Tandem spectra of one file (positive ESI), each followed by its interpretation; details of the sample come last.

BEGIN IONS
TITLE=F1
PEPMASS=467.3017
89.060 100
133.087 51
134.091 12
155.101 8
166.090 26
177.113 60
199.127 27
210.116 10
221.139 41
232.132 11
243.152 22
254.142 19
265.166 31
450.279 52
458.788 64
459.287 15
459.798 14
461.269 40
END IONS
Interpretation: Best ion formula, uncertain: C26H43O7+. This scan alone may not settle the call. RT = 200 s

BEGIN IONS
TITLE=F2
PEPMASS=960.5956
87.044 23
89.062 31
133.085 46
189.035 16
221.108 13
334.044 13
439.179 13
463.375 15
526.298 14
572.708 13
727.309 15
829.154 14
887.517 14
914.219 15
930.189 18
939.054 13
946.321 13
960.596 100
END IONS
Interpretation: Best ion formula, uncertain: C42H90NO22+. This scan alone may not settle the call. RT = 204 s

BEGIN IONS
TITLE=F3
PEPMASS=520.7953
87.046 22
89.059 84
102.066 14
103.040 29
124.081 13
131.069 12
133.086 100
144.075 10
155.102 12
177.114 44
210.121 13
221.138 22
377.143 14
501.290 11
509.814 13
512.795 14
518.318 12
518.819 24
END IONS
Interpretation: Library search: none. No confident formula. By mass alone: 103.040 C4H7O3+, 102.066 C3H8N3O+, 89.059 C4H9O2+. Possible markers: 89.059 (polyethylene glycol unit). RT = 208 s

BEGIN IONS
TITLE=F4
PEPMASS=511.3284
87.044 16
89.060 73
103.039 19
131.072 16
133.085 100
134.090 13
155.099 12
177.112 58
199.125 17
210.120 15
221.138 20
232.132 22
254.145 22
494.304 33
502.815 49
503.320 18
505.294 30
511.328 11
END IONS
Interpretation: Best ion formula, uncertain: C28H47O8+. This scan alone may not settle the call. RT = 207 s.
Fragment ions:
87.044: C4H7O2+
103.039: C4H7O3+
511.328: precursor

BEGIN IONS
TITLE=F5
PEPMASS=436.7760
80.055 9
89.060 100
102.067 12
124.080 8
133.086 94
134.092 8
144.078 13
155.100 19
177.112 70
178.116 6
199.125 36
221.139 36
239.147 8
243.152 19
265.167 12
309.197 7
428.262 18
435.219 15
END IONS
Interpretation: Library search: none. No confident formula. By mass alone: 89.060 C4H9O2+. Possible markers: 89.060 (polyethylene glycol unit). RT = 198 s

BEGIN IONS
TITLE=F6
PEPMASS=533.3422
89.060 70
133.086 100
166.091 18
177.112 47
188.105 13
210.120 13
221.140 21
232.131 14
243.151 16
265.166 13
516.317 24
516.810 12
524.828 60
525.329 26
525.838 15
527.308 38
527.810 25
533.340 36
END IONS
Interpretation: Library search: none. No confident formula. By mass alone: 89.060 C4H9O2+. Possible markers: 89.060 (polyethylene glycol unit). RT = 208 s

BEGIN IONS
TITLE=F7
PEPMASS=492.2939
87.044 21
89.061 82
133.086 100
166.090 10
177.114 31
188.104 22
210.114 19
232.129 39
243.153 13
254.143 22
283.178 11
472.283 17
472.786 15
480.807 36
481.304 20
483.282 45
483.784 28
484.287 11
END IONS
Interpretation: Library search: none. No confident formula. By mass alone: 87.044 C4H7O2+. RT = 203 s

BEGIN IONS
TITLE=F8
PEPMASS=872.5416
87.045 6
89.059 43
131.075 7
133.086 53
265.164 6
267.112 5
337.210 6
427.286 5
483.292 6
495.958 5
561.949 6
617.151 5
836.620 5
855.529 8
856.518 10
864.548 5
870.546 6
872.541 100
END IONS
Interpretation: Likely OCCOCCOCCOCCOCCOCCOCCOCCOCCOCCOCCOCCOCCOCCOCCOCCOCCOCCOCCO (C38H78O20, [M+NH4]+). Likely class: Organooxygen compounds. RT = 198 s.
Fragment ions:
89.059: C4H9O2+ (piece *CCOCCO)
265.164: C12H25O6+ (piece *CCOCCOCCOCCOCCOCCO)
872.541: precursor
Candidates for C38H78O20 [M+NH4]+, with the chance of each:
OCCOCCOCCOCCOCCOCCOCCOCCOCCOCCOCCOCCOCCOCCOCCOCCOCCOCCOCCO (73%)
other (27%)

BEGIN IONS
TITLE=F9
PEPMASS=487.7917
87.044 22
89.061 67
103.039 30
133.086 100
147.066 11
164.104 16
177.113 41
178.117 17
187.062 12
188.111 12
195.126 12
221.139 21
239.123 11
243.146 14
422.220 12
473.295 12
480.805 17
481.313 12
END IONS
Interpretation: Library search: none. No confident formula. By mass alone: 103.039 C4H7O3+, 87.044 C4H7O2+. RT = 205 s

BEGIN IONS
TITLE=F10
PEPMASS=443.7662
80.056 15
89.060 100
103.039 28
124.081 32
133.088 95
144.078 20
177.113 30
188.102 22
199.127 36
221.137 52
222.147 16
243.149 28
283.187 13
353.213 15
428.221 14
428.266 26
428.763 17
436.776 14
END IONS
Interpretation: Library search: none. No confident formula. By mass alone: 103.039 C4H7O3+, 89.060 C4H9O2+. Possible markers: 89.060 (polyethylene glycol unit). RT = 199 s

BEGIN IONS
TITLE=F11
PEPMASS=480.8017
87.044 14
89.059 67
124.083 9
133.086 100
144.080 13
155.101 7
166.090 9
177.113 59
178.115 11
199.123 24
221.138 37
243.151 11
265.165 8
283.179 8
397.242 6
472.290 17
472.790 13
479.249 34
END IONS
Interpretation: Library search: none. No confident formula. By mass alone: 144.080 C10H10N+, 89.059 C4H9O2+, 87.044 C4H7O2+. Possible markers: 89.059 (polyethylene glycol unit). RT = 202 s

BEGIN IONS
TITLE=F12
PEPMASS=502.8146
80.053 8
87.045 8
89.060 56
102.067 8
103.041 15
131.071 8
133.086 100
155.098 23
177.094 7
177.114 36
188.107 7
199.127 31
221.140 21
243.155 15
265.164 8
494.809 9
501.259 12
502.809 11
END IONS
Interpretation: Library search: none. No confident formula. By mass alone: 89.060 C4H9O2+. Possible markers: 89.060 (polyethylene glycol unit). RT = 207 s

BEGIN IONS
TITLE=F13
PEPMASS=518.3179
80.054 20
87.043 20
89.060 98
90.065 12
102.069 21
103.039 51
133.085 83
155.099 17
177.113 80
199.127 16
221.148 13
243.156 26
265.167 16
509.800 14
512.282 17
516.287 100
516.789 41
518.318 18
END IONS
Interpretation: Best ion formula, uncertain: C22H48NO12+. This scan alone may not settle the call. RT = 207 s

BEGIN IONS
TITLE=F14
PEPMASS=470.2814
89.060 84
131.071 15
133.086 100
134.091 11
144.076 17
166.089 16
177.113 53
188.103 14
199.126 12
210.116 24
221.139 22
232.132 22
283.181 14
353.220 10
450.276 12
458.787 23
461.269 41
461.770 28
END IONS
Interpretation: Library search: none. No confident formula. Losses from the precursor: HF to 450.276. By mass alone: 89.060 C4H9O2+. Possible markers: 89.060 (polyethylene glycol unit). RT = 201 s

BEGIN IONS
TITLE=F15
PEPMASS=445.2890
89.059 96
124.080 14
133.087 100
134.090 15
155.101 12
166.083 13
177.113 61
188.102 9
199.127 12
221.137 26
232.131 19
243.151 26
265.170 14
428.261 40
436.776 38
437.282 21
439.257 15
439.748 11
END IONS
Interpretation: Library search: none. No confident formula. Losses from the precursor: NH3 to 428.261. By mass alone: 89.059 C4H9O2+. Possible markers: 89.059 (polyethylene glycol unit). RT = 198 s

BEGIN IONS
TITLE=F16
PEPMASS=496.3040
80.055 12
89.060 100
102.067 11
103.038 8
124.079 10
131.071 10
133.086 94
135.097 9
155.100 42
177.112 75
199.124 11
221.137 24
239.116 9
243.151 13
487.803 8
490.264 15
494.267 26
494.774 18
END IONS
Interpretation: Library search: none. No confident formula. By mass alone: 103.038 C4H7O3+, 89.060 C4H9O2+. Possible markers: 89.060 (polyethylene glycol unit). RT = 205 s

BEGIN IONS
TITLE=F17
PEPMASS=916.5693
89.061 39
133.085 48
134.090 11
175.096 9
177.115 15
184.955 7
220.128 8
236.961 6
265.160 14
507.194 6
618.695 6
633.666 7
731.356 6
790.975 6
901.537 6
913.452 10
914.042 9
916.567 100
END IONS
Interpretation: Best ion formula, uncertain: C40H86NO21+. RT = 201 s

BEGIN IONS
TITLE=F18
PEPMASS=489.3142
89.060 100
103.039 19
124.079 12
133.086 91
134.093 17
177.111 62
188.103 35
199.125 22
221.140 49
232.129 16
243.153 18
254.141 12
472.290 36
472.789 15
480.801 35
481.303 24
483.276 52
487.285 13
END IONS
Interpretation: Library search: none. Ranked ion formulas (unconfirmed): C24H45N2O8+ (62% of fragment height). By mass alone: 103.039 C4H7O3+, 89.060 C4H9O2+. Possible markers: 89.060 (polyethylene glycol unit). RT = 204 s

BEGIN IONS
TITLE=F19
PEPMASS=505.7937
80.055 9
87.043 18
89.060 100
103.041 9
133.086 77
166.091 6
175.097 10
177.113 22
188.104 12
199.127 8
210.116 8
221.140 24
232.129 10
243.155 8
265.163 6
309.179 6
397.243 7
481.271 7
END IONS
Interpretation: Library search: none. No confident formula. By mass alone: 89.060 C4H9O2+, 87.043 C4H7O2+. Possible markers: 89.060 (polyethylene glycol unit). RT = 206 s

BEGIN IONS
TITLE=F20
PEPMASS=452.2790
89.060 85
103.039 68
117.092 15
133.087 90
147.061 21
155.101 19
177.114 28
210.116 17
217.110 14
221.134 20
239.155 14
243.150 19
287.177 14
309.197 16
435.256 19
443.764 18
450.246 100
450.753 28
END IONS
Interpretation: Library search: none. No confident formula. By mass alone: 117.092 C6H13O2+, 103.039 C4H7O3+, 89.060 C4H9O2+. Possible markers: 89.060 (polyethylene glycol unit). RT = 199 s

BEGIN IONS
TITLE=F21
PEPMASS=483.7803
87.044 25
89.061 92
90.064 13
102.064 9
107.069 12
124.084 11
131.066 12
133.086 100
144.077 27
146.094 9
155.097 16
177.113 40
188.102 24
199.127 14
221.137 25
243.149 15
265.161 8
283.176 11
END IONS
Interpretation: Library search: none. No confident formula. By mass alone: 107.069 C4H11O3+, 87.044 C4H7O2+. RT = 204 s

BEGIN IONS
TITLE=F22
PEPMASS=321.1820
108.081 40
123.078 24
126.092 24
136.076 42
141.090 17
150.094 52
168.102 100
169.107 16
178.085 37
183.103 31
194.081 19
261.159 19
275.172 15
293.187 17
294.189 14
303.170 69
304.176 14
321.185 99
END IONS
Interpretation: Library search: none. No confident formula. Losses from the precursor: H2O to 303.170, CO to 293.187, C2H4O2 to 261.159. By mass alone: 108.081 C7H10N+. RT = 208 s

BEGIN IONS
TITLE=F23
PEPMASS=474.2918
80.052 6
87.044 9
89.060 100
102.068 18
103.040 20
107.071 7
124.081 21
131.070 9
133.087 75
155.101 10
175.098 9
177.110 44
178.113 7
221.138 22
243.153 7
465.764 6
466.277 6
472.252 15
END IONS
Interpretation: Best ion formula, uncertain: C20H44NO11+. RT = 203 s.
Fragment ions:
87.044: C4H7O2+
89.060: C4H9O2+
107.071: C4H11O3+
131.070: C6H11O3+
221.138: C10H21O5+

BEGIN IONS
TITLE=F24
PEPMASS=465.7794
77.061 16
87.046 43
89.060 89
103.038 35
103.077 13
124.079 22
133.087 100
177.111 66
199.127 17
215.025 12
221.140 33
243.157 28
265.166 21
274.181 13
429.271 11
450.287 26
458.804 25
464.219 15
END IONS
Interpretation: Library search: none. No confident formula. By mass alone: 103.038 C4H7O3+, 89.060 C4H9O2+, 77.061 C3H9O2+. Possible markers: 89.060 (polyethylene glycol unit). RT = 202 s

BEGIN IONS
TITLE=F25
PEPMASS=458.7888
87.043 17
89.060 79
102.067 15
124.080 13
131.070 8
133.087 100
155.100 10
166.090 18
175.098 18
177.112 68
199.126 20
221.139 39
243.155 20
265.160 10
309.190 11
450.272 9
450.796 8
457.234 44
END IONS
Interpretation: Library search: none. No confident formula. By mass alone: 131.070 C6H11O3+, 89.060 C4H9O2+, 87.043 C4H7O2+. Possible markers: 89.060 (polyethylene glycol unit). RT = 200 s

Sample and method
Organism or sample type: Homo sapiens
Instrument: maXis
Study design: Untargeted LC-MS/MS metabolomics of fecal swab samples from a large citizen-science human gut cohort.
Material: feces
Extract: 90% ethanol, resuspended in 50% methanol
Data set: AmericanGut3K dataset
Repository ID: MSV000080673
